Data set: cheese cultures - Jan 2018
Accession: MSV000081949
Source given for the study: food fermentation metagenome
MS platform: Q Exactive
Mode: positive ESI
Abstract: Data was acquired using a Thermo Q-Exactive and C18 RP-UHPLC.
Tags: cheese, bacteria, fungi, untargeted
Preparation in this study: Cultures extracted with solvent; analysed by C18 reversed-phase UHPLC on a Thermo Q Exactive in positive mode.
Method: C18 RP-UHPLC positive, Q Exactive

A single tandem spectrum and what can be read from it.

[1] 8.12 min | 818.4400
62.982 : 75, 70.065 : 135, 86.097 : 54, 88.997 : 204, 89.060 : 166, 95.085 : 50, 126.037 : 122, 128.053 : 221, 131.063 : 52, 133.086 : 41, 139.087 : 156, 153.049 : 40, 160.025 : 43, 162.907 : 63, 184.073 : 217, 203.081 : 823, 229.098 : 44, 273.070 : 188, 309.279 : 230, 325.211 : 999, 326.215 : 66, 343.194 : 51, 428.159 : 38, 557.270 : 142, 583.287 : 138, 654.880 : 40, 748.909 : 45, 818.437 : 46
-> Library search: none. No confident formula. Fragments with one fitting formula: 139.087 C7H11N2O+, 89.060 C4H9O2+, 86.097 C5H12N+, 70.065 C4H8N+. Often a marker: 89.060 (polyethylene glycol unit); isomers are possible.
